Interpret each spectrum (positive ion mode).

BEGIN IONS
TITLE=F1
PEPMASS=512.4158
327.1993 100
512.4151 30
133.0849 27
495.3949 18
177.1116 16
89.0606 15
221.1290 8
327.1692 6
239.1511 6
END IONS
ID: Best ion formula, uncertain: C26H58NO8+. The call may need more than this one scan. Retention 1929 s.

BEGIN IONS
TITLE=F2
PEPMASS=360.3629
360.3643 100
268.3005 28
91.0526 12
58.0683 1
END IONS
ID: Tentatively Cetalkonium, CCCCCCCCCCCCCCCC[N+](C)(C)Cc1ccccc1 or a related isomer (C25H46N, [M]+). Estimated probability 0.64. Retention 1940 s.
Annotated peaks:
- 268.3005 C18H38N+ loss of C7H8
- 360.3643 C25H46N+ (precursor)
Candidates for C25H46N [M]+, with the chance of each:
- Cetalkonium, CCCCCCCCCCCCCCCC[N+](C)(C)Cc1ccccc1 (0.32)
- other (0.68)

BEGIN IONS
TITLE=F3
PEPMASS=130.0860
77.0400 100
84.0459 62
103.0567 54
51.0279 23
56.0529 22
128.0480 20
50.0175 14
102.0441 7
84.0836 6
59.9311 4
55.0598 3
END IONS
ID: Best ion formula, uncertain: C6H12NO2+. The call may need more than this one scan. Retention 1942 s.

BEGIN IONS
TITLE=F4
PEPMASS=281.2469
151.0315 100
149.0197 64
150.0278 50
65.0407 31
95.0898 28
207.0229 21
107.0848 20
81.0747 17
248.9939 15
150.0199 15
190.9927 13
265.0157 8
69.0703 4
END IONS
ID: Best ion formula, uncertain: C18H33O2+. The call may need more than this one scan. Much of the strong signal is not assigned to this ion. Retention 1944 s.

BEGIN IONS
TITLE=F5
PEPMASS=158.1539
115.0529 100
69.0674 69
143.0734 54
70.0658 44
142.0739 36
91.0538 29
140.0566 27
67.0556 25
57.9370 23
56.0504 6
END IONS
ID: Likely formula C9H19NO ([M+H]+, ion C9H20NO+). Much of the strong signal is not assigned to this ion. Retention 1950 s.

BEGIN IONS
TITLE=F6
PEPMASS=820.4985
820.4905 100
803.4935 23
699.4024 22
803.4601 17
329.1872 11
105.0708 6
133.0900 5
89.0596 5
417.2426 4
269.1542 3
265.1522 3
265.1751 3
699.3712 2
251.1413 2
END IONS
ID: Low-mass fragments fit 105.0708 C8H9+, 89.0596 C4H9O2+. Possible markers: 89.0596 (polyethylene glycol unit). Retention 1952 s.

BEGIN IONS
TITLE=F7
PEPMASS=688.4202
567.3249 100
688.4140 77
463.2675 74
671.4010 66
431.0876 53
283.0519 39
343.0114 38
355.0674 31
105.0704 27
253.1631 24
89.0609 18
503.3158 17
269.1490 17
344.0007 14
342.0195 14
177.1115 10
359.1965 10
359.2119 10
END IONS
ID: Low-mass fragments fit 105.0704 C8H9+, 89.0609 C4H9O2+. Possible markers: 89.0609 (polyethylene glycol unit). Retention 1959 s.

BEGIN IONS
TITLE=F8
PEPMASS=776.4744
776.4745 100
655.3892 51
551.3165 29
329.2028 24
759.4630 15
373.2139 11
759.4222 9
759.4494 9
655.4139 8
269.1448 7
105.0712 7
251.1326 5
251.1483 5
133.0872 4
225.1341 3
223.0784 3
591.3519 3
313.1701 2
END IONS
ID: Neutral losses: NH3 to 759.4494. Low-mass fragments fit 105.0712 C8H9+. Retention 1960 s.

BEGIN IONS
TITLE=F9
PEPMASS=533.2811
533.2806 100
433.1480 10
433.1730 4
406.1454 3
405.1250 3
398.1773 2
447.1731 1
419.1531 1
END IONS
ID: Best ion formula, uncertain: C35H37N2O3+. Retention 1969 s.

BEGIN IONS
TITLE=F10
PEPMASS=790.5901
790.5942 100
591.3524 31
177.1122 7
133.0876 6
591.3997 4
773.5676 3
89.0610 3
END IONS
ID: Neutral losses: NH3 to 773.5676. Low-mass fragments fit 89.0610 C4H9O2+. Retention 1971 s.

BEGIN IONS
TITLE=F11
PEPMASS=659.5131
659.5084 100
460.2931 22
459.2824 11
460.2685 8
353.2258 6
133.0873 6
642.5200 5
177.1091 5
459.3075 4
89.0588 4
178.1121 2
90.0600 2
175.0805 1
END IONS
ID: Best ion formula, uncertain: C33H72NO11+. What was isolated is the M+1 isotope of that ion. Retention 1987 s.

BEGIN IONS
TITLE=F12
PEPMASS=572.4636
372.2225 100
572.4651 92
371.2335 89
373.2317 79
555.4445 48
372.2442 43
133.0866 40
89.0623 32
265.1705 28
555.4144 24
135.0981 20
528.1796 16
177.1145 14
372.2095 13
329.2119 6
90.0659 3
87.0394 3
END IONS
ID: Best ion formula, uncertain: C29H64NO9+. What was isolated is the M+2 isotope of that ion. Retention 1991 s.

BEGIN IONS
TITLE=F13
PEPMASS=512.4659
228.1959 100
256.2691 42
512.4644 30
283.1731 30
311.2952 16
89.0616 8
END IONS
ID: Best ion formula, uncertain: C31H62NO4+. Estimated probability 0.76. Retention 1992 s.
Annotated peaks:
- 228.1959 C13H26NO2+
- 311.2952 C20H39O2+
- 512.4644 C31H62NO4+ (precursor)

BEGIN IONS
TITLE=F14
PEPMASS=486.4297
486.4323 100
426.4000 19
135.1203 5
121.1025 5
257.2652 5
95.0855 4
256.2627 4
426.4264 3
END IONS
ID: Low-mass fragments fit 121.1025 C9H13+, 95.0855 C7H11+. Retention 2001 s.

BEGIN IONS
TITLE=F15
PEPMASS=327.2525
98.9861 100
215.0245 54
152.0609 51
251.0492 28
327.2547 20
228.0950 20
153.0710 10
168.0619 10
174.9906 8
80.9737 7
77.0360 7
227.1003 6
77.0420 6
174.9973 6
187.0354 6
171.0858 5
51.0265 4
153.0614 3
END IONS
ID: Best ion formula, uncertain: C19H35O4+. The call may need more than this one scan. Retention 2008 s.

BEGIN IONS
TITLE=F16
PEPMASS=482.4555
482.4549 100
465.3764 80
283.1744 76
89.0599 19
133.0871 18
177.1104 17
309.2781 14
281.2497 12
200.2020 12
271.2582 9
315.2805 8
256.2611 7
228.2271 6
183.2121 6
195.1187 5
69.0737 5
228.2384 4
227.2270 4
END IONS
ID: Low-mass fragments fit 133.0871 C6H13O3+, 89.0599 C4H9O2+. Possible markers: 133.0871 (polyethylene glycol unit), 89.0599 (polyethylene glycol unit). Retention 2009 s.

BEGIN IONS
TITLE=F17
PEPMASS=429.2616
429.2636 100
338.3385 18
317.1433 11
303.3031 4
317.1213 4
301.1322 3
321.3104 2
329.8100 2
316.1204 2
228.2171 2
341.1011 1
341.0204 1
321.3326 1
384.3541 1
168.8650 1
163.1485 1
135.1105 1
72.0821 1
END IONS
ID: Low-mass fragments fit 163.1485 C12H19+, 72.0821 C4H10N+. Retention 2012 s.

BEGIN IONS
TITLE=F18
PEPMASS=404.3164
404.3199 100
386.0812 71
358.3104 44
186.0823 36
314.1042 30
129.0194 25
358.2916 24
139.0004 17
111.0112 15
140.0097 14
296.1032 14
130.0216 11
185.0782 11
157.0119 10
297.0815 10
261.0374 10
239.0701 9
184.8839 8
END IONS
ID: Neutral losses: CH2O2 to 358.3104. Low-mass fragments fit 129.0194 C5H5O4+. Retention 2015 s.

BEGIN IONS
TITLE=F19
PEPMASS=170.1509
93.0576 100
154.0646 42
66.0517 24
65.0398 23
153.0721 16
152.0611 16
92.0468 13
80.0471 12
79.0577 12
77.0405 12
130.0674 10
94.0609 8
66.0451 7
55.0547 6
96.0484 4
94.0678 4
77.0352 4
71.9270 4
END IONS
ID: No confident match or formula. Retention 2018 s.

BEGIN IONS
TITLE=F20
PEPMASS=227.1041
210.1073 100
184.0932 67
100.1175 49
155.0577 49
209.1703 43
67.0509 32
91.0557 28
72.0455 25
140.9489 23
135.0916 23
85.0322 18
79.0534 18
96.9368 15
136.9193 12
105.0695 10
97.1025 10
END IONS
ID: Low-mass fragments fit 135.0916 C8H11N2+, 97.1025 C7H13+, 72.0455 C3H6NO+. Retention 2020 s.

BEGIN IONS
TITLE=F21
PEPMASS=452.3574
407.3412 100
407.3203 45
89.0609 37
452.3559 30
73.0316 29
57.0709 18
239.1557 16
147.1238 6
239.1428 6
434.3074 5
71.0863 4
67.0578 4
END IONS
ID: Low-mass fragments fit 147.1238 C5H15N4O+, 89.0609 C4H9O2+, 57.0709 C4H9+. Possible markers: 89.0609 (polyethylene glycol unit). Retention 2020 s.

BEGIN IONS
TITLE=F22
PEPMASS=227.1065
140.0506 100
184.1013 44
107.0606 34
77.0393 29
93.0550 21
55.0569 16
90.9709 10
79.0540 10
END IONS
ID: Neutral losses: HNCO to 184.1013. Low-mass fragments fit 107.0606 C6H7N2+, 93.0550 C3H9O3+, 79.0540 C6H7+, 77.0393 C6H5+. Retention 2021 s.

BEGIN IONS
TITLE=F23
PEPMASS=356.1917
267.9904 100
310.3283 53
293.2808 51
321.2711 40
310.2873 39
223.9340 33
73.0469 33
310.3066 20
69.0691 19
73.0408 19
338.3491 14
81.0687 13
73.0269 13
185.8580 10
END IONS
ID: Low-mass fragments fit 73.0408 C2H5N2O+, 69.0691 C5H9+. Retention 2021 s.

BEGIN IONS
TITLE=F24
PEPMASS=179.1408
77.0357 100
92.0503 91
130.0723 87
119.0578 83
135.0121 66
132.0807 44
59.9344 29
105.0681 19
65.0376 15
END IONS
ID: Not annotated. Retention 2022 s.

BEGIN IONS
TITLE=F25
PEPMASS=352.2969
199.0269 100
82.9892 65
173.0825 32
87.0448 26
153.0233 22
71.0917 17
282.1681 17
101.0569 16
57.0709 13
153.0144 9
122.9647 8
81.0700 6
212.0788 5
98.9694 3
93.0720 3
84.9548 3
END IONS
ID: Low-mass fragments fit 87.0448 C4H7O2+, 81.0700 C6H9+, 57.0709 C4H9+. Retention 2022 s.

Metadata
Source given for the study: vinegar
MS platform: Agilent 5977B,  TripleTOF5600
Material: commercial vinegar
Dataset: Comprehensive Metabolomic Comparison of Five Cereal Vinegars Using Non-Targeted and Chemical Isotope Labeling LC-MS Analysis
Tags: GC-MS, LC-MS
